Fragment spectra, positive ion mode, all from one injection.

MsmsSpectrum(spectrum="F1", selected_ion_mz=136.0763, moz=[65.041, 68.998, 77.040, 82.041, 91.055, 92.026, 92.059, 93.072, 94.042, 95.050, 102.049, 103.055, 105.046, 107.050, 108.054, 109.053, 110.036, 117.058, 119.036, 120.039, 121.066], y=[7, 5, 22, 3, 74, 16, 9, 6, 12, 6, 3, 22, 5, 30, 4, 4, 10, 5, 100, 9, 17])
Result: The ion is C8H10NO+. Possibly formed in the source. Estimated probability 0.91. Retention time: 0.3 min.
Assigned peaks: 77.040 = C6H5+; 91.055 = C7H7+; 93.072 = C7H9+; 95.050 = C6H7O+; 107.050 = C7H7O+

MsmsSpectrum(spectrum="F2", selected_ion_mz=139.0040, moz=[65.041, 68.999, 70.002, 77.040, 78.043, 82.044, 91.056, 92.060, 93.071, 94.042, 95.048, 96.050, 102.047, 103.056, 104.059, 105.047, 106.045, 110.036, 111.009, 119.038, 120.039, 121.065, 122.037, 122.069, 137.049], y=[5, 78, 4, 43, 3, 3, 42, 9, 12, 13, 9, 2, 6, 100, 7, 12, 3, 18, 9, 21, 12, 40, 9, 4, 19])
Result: Ion formula probably C6H3O4+. The call may need more than this one scan. Some main peaks are unassigned, so the spectrum may be mixed. Retention time: 0.4 min.

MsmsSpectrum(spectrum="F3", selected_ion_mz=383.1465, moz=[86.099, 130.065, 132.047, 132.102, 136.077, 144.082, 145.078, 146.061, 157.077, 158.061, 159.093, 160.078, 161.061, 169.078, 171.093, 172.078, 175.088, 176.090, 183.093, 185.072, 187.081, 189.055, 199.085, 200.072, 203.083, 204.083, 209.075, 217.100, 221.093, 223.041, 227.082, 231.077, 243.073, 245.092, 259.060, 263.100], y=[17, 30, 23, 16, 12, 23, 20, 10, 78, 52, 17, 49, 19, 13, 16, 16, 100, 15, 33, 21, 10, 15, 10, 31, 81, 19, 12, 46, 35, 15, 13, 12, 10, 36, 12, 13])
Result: C17H23N2O8+; most likely C17H22N2O8 as [M+H]+. No structure assigned. Estimated probability 0.88. Retention time: 0.4 min.
Assigned peaks: 130.065 = C9H8N+; 132.047 = C8H6NO+; 132.102 = C6H14NO2+; 136.077 = C8H10NO+; 144.082 = C10H10N+; 145.078 = C9H9N2+; 146.061 = C9H8NO+; 157.077 = C10H9N2+; 158.061 = C10H8NO+; 159.093 = C10H11N2+; 160.078 = C10H10NO+; 161.061 = C10H9O2+; 169.078 = C11H9N2+; 171.093 = C11H11N2+; 172.078 = C11H10NO+; 175.088 = C10H11N2O+; 183.093 = C12H11N2+; 185.072 = C11H9N2O+; 199.085 = C6H15O7+; 200.072 = C12H10NO2+; 203.083 = C11H11N2O2+; 204.083 = C15H10N+; 217.100 = C12H13N2O2+; 221.093 = C11H13N2O3+; 259.060 = C9H11N2O7+

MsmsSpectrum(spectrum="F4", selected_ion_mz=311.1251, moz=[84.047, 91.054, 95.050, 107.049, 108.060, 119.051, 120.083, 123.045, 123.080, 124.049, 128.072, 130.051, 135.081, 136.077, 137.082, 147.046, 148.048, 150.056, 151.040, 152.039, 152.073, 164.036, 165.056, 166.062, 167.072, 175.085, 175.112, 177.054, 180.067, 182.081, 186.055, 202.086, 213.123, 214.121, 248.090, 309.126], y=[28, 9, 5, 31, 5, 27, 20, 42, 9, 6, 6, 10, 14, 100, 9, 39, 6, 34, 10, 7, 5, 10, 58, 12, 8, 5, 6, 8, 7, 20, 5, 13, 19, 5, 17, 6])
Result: [M+H]+ of C14H18N2O6, probably Glutamyltyrosine, NC(CCC(=O)NC(Cc1ccc(O)cc1)C(=O)O)C(=O)O. Estimated probability 0.89. Retention time: 0.6 min.
Assigned peaks: 91.054 = C7H7+ benzyl/tropylium; 95.050 = C6H7O+; 107.049 = C7H7O+ hydroxybenzyl; 119.051 = C8H7O+; 120.083 = C8H10N+ phenylalanine immonium; 123.045 = C7H7O2+; 123.080 = C8H11O+; 128.072 = C6H10NO2+; 130.051 = C5H8NO3+; 135.081 = C9H11O+; 136.077 = C8H10NO+ tyrosine immonium; 147.046 = C9H7O2+; 150.056 = C8H8NO2+; 151.040 = C8H7O3+; 152.073 = C8H10NO2+; 164.036 = C8H6NO3+; 165.056 = C9H9O3+; 167.072 = C9H11O3+; 175.112 = C12H15O+; 180.067 = C9H10NO3+
Ranked candidates for C14H18N2O6 [M+H]+: Glutamyltyrosine, NC(CCC(=O)NC(Cc1ccc(O)cc1)C(=O)O)C(=O)O 0.89; other 0.11

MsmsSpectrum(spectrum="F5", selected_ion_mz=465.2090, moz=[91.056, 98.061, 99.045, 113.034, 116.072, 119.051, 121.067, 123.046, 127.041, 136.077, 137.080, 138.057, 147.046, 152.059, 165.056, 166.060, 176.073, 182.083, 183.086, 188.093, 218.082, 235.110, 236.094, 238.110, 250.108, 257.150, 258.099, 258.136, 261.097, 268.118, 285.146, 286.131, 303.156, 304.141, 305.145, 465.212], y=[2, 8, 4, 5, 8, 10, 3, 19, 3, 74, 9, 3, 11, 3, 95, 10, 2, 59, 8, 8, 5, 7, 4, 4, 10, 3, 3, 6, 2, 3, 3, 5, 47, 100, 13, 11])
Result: Precursor loses C6H10O5 to 303.156. Fragments with one fitting formula: 116.072 C5H10NO2+, 113.034 C4H5N2O2+. No confident formula. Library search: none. Retention time: 0.3 min.

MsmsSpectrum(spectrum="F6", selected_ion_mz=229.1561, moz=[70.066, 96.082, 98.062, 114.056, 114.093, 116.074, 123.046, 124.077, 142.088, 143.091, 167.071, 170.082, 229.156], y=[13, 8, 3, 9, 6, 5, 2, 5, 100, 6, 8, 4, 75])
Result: [M]+ of C11H21N2O3; best candidate, uncertain: Tmap, CC(C(=O)N1CCCC1C(=O)[O-])[N+](C)(C)C. Estimated probability 0.67. Retention time: 0.4 min.
Assigned peaks: 70.066 = C4H8N+; 96.082 = C6H10N+; 114.056 = C5H8NO2+; 114.093 = C6H12NO+; 124.077 = C7H10NO+; 142.088 = C7H12NO2+; 170.082 = C8H12NO3+; 229.156 = C11H21N2O3+ (precursor)
Ranked candidates: Tmap, CC(C(=O)N1CCCC1C(=O)[O-])[N+](C)(C)C as [M]+ 0.67; C[N+](C)(C)CCC(=O)N1CCCC1C(=O)O as [M]+ (in silico) 0.03; other 0.30

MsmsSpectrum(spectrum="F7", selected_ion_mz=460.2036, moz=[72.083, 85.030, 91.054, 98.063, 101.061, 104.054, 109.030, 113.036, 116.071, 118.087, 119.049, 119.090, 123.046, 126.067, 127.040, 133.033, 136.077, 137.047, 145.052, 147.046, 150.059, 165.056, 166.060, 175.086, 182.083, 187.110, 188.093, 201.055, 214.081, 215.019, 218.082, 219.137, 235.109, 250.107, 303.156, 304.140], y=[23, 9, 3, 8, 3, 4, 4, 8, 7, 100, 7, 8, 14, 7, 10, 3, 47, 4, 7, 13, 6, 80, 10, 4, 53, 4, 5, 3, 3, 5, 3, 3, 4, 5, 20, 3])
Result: Fragments with one fitting formula: 118.087 C5H12NO2+, 116.071 C5H10NO2+, 85.030 C4H5O2+, 72.083 C4H10N+. No confident formula. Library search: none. Retention time: 0.3 min.

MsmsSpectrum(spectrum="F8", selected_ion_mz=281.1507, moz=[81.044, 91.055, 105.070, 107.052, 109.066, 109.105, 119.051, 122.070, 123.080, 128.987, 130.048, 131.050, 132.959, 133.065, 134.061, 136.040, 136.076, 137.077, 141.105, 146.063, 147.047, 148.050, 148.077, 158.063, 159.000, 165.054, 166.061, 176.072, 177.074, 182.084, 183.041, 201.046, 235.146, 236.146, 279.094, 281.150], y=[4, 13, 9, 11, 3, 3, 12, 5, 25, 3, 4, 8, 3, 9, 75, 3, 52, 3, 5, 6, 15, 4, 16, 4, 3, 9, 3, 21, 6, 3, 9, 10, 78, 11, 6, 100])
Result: C14H21N2O4+; most likely C14H20N2O4 as [M+H]+. No structure assigned. Estimated probability 0.79. Retention time: 0.7 min.
Assigned peaks: 91.055 = C7H7+; 105.070 = C8H9+; 119.051 = C8H7O+; 131.050 = C9H7O+; 133.065 = C9H9O+; 134.061 = C8H8NO+; 136.076 = C8H10NO+; 141.105 = C7H13N2O+; 146.063 = C9H8NO+; 147.047 = C9H7O2+; 148.077 = C9H10NO+; 176.072 = C10H10NO2+; 182.084 = C9H12NO3+; 183.041 = C7H7N2O4+; 235.146 = C13H19N2O2+; 281.150 = C14H21N2O4+ (precursor)
Ranked candidates for C14H20N2O4 [M+H]+: CCCNCC(=O)NC(Cc1ccc(O)cc1)C(=O)O 0.11; CC(C)NCC(=O)NC(Cc1ccc(O)cc1)C(=O)O 0.08; 2-(5-aminopentanoylamino)-3-(4-hydroxyphenyl)propanoic acid, NCCCCC(=O)NC(Cc1ccc(O)cc1)C(=O)O 0.07; other 0.74

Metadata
Organism or sample type: Zea mays
Acquired on: maXis
Preparation in this study: Foodomics extraction protocol for silage samples; LC-MS on a maXis QTOF instrument.
This injection: treatment: before ensiling; material: corn silage
Title: Corn silage samples 2017-2018
